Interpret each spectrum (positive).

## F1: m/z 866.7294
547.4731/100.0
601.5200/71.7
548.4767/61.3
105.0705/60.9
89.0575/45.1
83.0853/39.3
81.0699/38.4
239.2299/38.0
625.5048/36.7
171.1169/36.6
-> The ion is C55H96NO6+. tR 456 s.

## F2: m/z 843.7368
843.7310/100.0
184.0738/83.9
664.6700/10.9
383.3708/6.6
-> Likely the lipid SM 44:1;O2 (C49H99N2O6P, [M+H]+). tR 446 s.
Peaks: 184.0738 C5H15NO4P+; 843.7310 precursor

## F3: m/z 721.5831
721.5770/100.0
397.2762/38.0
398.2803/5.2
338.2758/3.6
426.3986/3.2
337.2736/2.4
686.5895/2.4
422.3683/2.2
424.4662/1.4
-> Tentative composition C42H82NaO5S+. Another ion of the same compound would help confirm this. tR 443 s.
Peaks: 337.2736 C21H37O3+; 397.2762 C23H41O3S+; 721.5770 precursor

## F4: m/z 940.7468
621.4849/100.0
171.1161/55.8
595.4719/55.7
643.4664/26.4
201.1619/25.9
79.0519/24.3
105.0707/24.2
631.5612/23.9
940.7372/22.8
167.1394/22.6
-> C61H98NO6+; most likely C61H94O6 as [M+NH4]+. No structure assigned. tR 448 s.

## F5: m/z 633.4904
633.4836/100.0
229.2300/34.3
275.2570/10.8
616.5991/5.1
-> Tentative composition C37H70KO5+. Another ion of the same compound would help confirm this. tR 422 s.

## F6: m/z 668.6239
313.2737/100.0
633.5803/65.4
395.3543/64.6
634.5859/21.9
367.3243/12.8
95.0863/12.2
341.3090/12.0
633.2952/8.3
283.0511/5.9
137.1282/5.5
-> Tentative composition C41H82NO5+. Another ion of the same compound would help confirm this. tR 439 s.
Peaks: 95.0863 C7H11+; 313.2737 C19H37O3+; 633.5803 C41H77O4+ (loss of H2O + NH3)

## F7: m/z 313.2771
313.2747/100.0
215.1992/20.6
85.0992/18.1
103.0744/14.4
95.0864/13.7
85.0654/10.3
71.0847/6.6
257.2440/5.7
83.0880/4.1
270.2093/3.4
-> Tentative composition C19H37O3+. A better scan would help confirm this. tR 418 s.

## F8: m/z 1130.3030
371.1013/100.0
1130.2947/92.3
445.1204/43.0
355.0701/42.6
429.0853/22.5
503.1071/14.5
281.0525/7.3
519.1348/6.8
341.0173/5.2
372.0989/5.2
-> Likely siloxane background ion. tR 422 s.

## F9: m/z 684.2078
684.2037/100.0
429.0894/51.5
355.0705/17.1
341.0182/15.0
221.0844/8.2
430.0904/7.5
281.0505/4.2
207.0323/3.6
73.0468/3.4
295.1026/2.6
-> Likely siloxane background ion. tR 397 s.

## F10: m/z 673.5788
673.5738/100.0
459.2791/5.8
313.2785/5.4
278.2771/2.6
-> Tentative composition C41H78NaO5+. Another ion of the same compound would help confirm this. tR 442 s.

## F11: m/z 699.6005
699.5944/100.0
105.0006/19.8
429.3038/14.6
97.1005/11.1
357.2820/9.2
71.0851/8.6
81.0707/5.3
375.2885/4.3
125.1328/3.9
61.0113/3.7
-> Tentative composition C42H83O5S+. A better scan would help confirm this. tR 441 s.
Ranked candidates for C42H82O5S [M+H]+: 17% octadecyl 3-(3-octadecoxy-3-oxopropyl)sulfinylpropanoate, CCCCCCCCCCCCCCCCCCOC(=O)CCS(=O)CCC(=O)OCCCCCCCCCCCCCCCCCC; 83% none of these
Peaks: 61.0113 C2H5S+; 71.0851 C5H11+; 81.0707 C6H9+; 97.1005 C7H13+; 105.0006 C3H5O2S+; 125.1328 C9H17+; 357.2820 C21H41O2S+; 375.2885 C24H39O3+; 429.3038 C24H45O4S+; 699.5944 precursor

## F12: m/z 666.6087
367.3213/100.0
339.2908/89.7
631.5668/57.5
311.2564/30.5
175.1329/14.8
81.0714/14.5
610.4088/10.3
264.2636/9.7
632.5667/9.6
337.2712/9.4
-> The ion is C41H80NO5+. Likely class: Glycerolipids. A better scan would help confirm this. tR 433 s.
Peaks: 175.1329 C9H19O3+; 339.2908 C24H37N+•; 367.3213 C23H43O3+; 631.5668 C41H75O4+ (loss of H2O + NH3)

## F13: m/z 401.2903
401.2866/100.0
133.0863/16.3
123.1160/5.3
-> C20H42NaO6+; most likely C20H42O6 as [M+Na]+. No structure assigned. Likely class: Organooxygen compounds. Another ion of the same compound would help confirm this. tR 447 s.
Peaks: 123.1160 C9H15+; 133.0863 C6H13O3+; 401.2866 precursor

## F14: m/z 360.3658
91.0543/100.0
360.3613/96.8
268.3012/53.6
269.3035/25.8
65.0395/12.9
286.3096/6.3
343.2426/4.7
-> [M]+ of C25H46N; a weak lead is Cetalkonium, CCCCCCCCCCCCCCCC[N+](C)(C)Cc1ccccc1 or something close to it. Likely class: Benzene and substituted derivatives. A better scan would help confirm this. tR 454 s.
Ranked candidates for C25H46N [M]+: 56% Cetalkonium, CCCCCCCCCCCCCCCC[N+](C)(C)Cc1ccccc1; 3% benzyl(trihexyl)azanium, CCCCCC[N+](CCCCCC)(CCCCCC)Cc1ccccc1; 3% benzyl-ethyl-methyl-pentadecylazanium, CCCCCCCCCCCCCCC[N+](C)(CC)Cc1ccccc1; 38% none of these
Peaks: 91.0543 C7H7+; 360.3613 precursor

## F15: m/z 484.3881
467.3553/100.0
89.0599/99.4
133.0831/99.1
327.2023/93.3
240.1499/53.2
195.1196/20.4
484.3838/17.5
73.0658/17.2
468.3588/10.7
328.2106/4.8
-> The ion is C24H54NO8+. A better scan would help confirm this. tR 468 s.

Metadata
Instrument: 6560 Q-TOF LC/MS
Study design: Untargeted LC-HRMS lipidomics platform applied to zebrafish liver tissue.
Run type: pooled QC
Dataset: Lipidomics of zebrafish liver tissues
